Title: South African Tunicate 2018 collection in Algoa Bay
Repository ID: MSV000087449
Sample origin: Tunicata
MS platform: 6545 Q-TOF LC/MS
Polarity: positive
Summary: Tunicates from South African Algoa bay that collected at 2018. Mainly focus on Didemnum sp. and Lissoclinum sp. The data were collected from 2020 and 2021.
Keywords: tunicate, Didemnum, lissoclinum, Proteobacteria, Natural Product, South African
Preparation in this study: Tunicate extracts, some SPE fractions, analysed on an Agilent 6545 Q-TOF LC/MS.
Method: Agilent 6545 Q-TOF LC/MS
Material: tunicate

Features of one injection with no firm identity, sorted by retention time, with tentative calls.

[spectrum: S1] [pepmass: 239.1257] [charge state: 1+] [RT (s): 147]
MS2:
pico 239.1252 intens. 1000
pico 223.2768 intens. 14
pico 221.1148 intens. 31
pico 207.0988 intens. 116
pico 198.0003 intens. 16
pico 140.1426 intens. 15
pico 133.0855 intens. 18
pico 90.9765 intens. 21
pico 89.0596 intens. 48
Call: Best ion formula, uncertain: C11H20NaO4+.
Peak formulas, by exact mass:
  239.1252 precursor
  221.1148 C11H18NaO3+
  207.0988 C10H16NaO3+
  133.0855 C6H13O3+
  89.0596 C4H9O2+

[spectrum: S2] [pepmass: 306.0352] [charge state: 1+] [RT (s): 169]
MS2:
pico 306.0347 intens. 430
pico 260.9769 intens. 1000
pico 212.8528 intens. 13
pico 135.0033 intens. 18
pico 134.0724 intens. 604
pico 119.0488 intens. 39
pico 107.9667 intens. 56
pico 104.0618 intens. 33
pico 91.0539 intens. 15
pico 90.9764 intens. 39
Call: Candidate ion formulas, none certain: C15H13ClNO2S+ (score 0.65, explains 90%). The first would be C15H12ClNO2S as [M+H]+. Assuming C15H13ClNO2S+: peaks explained: 260.9769 C13H6ClO2S+, 107.9667 C2H3ClNS+. Mass differences fit C2H7N to 260.9769.

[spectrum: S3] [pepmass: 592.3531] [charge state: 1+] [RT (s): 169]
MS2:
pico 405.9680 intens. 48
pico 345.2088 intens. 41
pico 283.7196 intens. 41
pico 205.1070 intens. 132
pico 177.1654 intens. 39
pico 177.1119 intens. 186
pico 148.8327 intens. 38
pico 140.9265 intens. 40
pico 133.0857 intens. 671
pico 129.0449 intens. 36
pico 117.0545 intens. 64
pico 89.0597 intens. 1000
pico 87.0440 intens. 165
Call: C25H54NO14+; most likely C25H50O14 as [M+NH4]+. No structure assigned. Class: Carboxylic acids and derivatives.
Peak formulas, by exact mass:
  205.1070 C9H17O5+
  177.1119 C8H17O4+
  133.0857 C6H13O3+
  117.0545 C5H9O3+
  89.0597 C4H9O2+
  87.0440 C4H7O2+
Ranked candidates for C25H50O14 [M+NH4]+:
  O=C(O)CCOCCOCCOCCOCCOCCOCCOCCOCCOCCOCCOCCO (13%)
  O=COCCOCCOCCOCCOCCOCCOCCOCCOCCOCCOCCOCCO (in silico) (12%)
  COC(=O)COCCOCCOCCOCCOCCOCCOCCOCCOCCOCCOCCO (9%)
  none of these (66%)

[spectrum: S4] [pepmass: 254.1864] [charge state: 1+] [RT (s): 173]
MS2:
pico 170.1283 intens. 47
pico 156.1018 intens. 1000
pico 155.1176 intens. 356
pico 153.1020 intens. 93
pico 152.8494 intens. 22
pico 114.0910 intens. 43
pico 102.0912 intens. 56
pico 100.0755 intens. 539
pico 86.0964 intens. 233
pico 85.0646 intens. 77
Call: Best ion formula, uncertain: C13H24N3O2+. This scan alone may not settle the call.
Peak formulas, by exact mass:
  170.1283 C8H16N3O+
  156.1018 C8H14NO2+
  155.1176 C8H15N2O+
  153.1020 C8H13N2O+
  114.0910 C6H12NO+
  102.0912 C5H12NO+
  100.0755 C5H10NO+
  86.0964 C5H12N+
  85.0646 C5H9O+

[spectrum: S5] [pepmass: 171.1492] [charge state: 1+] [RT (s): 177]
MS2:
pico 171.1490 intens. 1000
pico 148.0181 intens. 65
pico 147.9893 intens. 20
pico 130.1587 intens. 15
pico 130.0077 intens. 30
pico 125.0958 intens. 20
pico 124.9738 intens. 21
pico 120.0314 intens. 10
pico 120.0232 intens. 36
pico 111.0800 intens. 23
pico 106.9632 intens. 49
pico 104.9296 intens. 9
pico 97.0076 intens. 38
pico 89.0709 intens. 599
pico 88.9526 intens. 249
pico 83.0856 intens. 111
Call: Best ion formula, uncertain: C9H19N2O+. This spectrum alone may not be enough to confirm it.
Peak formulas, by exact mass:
  171.1490 precursor
  89.0709 C3H9N2O+
  83.0856 C6H11+
Ranked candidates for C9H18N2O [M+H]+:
  2-amino-N-cyclohexylpropanamide, CC(N)C(=O)NC1CCCCC1 (6%)
  2-(methylamino)-N-(1-methylcyclopentyl)acetamide, CNCC(=O)NC1(C)CCCC1 (3%)
  1-Cyclohexyl-3-ethylurea, CCNC(=O)NC1CCCCC1 (3%)
  none of these (88%)

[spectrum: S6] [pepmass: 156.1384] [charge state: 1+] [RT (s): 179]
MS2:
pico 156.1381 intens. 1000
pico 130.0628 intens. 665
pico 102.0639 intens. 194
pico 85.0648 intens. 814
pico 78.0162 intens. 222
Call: Composition C9H18NO+; not identified further.

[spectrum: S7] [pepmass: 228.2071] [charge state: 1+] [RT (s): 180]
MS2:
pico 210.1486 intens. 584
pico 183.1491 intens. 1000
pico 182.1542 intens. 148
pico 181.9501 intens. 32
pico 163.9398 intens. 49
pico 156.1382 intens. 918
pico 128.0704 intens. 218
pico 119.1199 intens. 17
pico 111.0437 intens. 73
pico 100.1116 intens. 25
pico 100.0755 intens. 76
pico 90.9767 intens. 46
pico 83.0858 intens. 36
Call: Best ion formula, uncertain: C12H26N3O+. This spectrum alone may not be enough to confirm it.
Peak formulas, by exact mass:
  183.1491 C10H19N2O+
  182.1542 C11H20NO+
  156.1382 C9H18NO+
  100.0755 C5H10NO+

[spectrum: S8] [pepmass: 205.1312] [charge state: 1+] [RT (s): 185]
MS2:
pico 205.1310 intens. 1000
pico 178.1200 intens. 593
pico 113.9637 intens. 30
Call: C10H18N2NaO+; most likely C10H18N2O as [M+Na]+. No structure assigned. This ion alone may not settle the call.
Peak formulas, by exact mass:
  205.1310 precursor
  178.1200 C9H17NNaO+

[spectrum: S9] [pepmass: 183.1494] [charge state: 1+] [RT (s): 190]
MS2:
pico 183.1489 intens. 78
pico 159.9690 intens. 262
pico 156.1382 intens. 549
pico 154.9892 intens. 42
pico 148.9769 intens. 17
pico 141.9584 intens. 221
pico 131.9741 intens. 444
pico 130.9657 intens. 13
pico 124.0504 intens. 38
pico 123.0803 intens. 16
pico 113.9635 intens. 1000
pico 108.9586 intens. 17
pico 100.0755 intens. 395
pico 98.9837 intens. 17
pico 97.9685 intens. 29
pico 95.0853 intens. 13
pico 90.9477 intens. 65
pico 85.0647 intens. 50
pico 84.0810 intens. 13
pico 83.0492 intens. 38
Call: Composition C10H19N2O+; not identified further. This scan alone may not settle the call. Some main peaks are unassigned, so the spectrum may be mixed.

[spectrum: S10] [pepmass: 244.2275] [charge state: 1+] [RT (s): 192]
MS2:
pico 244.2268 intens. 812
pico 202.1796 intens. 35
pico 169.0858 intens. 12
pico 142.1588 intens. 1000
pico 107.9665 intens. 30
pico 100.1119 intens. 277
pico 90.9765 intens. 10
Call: C14H30NO2+; most likely C14H29NO2 as [M+H]+. No structure assigned.
Peak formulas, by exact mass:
  244.2268 precursor
  142.1588 C9H20N+
  100.1119 C6H14N+

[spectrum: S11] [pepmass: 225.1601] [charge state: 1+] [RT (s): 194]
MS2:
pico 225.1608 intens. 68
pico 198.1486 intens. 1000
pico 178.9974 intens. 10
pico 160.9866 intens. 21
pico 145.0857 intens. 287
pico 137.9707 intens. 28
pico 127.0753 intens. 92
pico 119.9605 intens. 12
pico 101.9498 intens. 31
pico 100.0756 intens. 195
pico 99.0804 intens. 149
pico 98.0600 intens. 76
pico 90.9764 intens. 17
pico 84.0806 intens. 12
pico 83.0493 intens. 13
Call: Candidate ion formulas, none certain: C12H21N2O2+ (score 0.60, explains 66%). Assuming C12H21N2O2+: main product ions: 198.1486 C11H20NO2+, 127.0753 C7H11O2+, 100.0756 C5H10NO+, 99.0804 C6H11O+, 98.0600 C5H8NO+. Mass differences fit HCN to 198.1486.

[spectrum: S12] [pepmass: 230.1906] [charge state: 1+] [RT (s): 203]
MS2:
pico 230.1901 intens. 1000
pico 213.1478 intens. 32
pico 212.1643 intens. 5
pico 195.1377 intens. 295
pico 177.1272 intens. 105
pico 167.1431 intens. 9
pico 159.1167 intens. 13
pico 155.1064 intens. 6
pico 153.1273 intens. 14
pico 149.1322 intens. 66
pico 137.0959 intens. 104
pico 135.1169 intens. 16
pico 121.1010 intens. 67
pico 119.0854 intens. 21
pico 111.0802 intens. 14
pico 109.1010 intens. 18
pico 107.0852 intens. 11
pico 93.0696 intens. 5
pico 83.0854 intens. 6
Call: By mass alone: 149.1322 C11H17+, 135.1169 C10H15+, 121.1010 C9H13+, 119.0854 C9H11+, 109.1010 C8H13+.

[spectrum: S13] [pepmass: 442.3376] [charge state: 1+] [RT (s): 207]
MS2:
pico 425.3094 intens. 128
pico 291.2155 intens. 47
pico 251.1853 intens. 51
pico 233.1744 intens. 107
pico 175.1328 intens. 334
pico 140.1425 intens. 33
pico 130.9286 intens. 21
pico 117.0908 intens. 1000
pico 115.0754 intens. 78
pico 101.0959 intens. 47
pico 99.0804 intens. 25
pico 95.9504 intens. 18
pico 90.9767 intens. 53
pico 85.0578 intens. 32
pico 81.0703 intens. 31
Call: [M+NH4]+ of C21H44O8, probably PPG (7), CC(O)COC(C)COC(C)COC(C)COC(C)COC(C)COC(C)CO. Class: Organooxygen compounds.
Peak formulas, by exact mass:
  425.3094 C21H45O8+
  251.1853 C12H27O5+
  233.1744 C12H25O4+
  175.1328 C9H19O3+
  117.0908 C6H13O2+
  115.0754 C6H11O2+
  101.0959 C6H13O+
Ranked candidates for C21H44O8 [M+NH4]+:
  PPG (7), CC(O)COC(C)COC(C)COC(C)COC(C)COC(C)COC(C)CO (76%)
  CC(O)COCC(C)OCC(C)OCC(C)OCC(C)OCC(C)OCC(C)O (4%)
  none of these (20%)

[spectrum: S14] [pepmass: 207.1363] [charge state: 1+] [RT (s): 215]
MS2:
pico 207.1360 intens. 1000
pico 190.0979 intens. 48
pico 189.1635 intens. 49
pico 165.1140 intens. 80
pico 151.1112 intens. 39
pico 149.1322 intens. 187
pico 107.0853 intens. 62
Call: By mass alone: 149.1322 C11H17+, 107.0853 C8H11+.

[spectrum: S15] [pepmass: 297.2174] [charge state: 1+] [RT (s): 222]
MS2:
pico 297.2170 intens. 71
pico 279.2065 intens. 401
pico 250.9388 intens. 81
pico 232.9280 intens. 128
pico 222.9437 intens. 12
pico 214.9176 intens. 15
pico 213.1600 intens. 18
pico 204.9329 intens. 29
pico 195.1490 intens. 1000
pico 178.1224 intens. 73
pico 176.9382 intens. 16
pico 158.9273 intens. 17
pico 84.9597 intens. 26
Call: C16H29N2O3+; most likely C16H28N2O3 as [M+H]+. No structure assigned.
Peak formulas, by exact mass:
  297.2170 precursor
  279.2065 C16H27N2O2+
  195.1490 C11H19N2O+
  178.1224 C11H16NO+

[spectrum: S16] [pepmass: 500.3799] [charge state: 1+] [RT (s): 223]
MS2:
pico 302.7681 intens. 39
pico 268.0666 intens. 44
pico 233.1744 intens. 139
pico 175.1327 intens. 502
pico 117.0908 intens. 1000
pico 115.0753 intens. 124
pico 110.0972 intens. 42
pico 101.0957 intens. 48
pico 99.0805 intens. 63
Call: [M+NH4]+ of C24H50O9, probably PPG (8), CC(O)COC(C)COC(C)COC(C)COC(C)COC(C)COC(C)COC(C)CO. Class: Organooxygen compounds.
Peak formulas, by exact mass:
  233.1744 C12H25O4+
  175.1327 C9H19O3+
  117.0908 C6H13O2+
  115.0753 C6H11O2+
  101.0957 C6H13O+
  99.0805 C6H11O+
Ranked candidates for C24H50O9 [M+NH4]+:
  PPG (8), CC(O)COC(C)COC(C)COC(C)COC(C)COC(C)COC(C)COC(C)CO (76%)
  OCCCOCCCOCCCOCCCOCCCOCCCOCCCOCCCO (5%)
  CC(O)COC(C)COC(C)COC(C)COCC(C)OCC(C)OCC(C)OCC(C)O (4%)
  none of these (15%)

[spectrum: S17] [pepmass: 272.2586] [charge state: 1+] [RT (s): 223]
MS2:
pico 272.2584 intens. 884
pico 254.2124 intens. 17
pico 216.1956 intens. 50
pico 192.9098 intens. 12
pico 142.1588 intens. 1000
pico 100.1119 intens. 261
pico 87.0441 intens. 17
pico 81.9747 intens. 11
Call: C16H34NO2+; most likely C16H33NO2 as [M+H]+. No structure assigned.
Peak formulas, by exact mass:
  272.2584 precursor
  216.1956 C12H26NO2+
  142.1588 C9H20N+
  100.1119 C6H14N+
Ranked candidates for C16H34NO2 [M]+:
  tributyl-(2-ethoxy-2-oxoethyl)azanium, CCCC[N+](CCCC)(CCCC)CC(=O)OCC (13%)
  none of these (87%)

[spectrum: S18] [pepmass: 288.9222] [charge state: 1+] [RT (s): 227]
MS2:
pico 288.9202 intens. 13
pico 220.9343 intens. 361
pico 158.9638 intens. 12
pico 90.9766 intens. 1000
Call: Likely inorganic or metal-containing ion.

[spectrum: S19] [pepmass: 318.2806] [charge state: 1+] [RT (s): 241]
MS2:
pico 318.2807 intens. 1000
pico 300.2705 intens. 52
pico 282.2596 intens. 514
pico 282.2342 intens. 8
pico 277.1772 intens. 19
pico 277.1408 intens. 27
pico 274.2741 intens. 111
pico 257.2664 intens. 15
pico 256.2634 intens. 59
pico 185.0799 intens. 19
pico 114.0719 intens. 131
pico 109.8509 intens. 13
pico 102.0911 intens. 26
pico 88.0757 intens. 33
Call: Candidate ion formulas, none certain: C18H37FNO2+ (score 0.24, explains 77%). Mass differences fit H2O to 300.2705, 2 H2O to 282.2596. By mass alone: 102.0911 C5H12NO+, 88.0757 C4H10NO+.
